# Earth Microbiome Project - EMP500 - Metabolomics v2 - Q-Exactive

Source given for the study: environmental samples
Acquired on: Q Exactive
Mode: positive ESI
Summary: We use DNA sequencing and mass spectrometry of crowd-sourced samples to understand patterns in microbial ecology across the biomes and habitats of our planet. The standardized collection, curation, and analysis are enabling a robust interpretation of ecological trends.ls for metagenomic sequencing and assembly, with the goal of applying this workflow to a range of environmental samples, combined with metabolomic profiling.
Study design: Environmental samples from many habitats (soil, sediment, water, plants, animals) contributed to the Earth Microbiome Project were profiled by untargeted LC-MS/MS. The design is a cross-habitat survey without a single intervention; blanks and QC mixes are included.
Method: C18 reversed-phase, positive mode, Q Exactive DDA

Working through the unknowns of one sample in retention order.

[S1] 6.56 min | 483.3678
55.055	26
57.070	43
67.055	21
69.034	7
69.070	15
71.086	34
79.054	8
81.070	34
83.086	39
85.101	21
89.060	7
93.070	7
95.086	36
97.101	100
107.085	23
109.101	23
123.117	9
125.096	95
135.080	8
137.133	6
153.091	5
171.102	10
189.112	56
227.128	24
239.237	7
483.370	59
Formula candidates: C28H51O6+ (89% of fragment height). The first would be C28H50O6 as [M+H]+. If C28H51O6+: assigned ions: 239.237 C16H31O+, 227.128 C12H19O4+, 189.112 C9H17O4+, 171.102 C9H15O3+, 153.091 C9H13O2+, 137.133 C10H17+, 135.080 C9H11O+, 125.096 C8H13O+, 123.117 C9H15+, 109.101 C8H13+, 107.085 C8H11+, 97.101 C7H13+, 95.086 C7H11+, 93.070 C7H9+, 85.101 C6H13+, 83.086 C6H11+, 81.070 C6H9+, 79.054 C6H7+, 71.086 C5H11+, 69.070 C5H9+, 69.034 C4H5O+, 67.055 C5H7+, 57.070 C4H9+, 55.055 C4H7+.

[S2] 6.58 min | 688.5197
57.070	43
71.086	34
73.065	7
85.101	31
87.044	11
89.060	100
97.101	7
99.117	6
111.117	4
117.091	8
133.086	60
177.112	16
[M+NH4]+ of C34H70O12; a weak lead is CCCCCCCCCCCCOCCOCCOCCOCCOCCOCCOCCOCCOCCOCCOCCO or something close to it. Likely class: Organooxygen compounds.
Assigned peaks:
- m/z 57.070 C4H9+
- m/z 71.086 C5H11+
- m/z 73.065 C4H9O+
- m/z 85.101 C6H13+
- m/z 87.044 C4H7O2+
- m/z 89.060 C4H9O2+
- m/z 97.101 C7H13+
- m/z 99.117 C7H15+
- m/z 111.117 C8H15+
- m/z 117.091 C6H13O2+
- m/z 133.086 C6H13O3+
- m/z 177.112 C8H17O4+
Chance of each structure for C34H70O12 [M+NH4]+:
- CCCCCCCCCCCCOCCOCCOCCOCCOCCOCCOCCOCCOCCOCCOCCO: 0.57
- none of these: 0.43

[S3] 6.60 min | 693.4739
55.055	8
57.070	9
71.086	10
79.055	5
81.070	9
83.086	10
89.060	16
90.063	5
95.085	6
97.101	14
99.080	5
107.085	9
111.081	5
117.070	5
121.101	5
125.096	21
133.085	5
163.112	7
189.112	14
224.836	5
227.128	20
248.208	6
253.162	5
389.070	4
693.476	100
Likely formula C34H70O12 ([M+Na]+, ion C34H70NaO12+). This ion alone may not settle the call.
Assigned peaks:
- m/z 55.055 C4H7+
- m/z 57.070 C4H9+
- m/z 71.086 C5H11+
- m/z 79.055 C6H7+
- m/z 81.070 C6H9+
- m/z 83.086 C6H11+
- m/z 89.060 C4H9O2+
- m/z 95.085 C7H11+
- m/z 97.101 C7H13+
- m/z 99.080 C6H11O+
- m/z 107.085 C8H11+
- m/z 111.081 C7H11O+
- m/z 117.070 C9H9+
- m/z 121.101 C9H13+
- m/z 125.096 C8H13O+
- m/z 133.085 C6H13O3+
- m/z 163.112 C11H15O+
- m/z 189.112 C9H17O4+
- m/z 227.128 C12H19O4+
- m/z 693.476 precursor
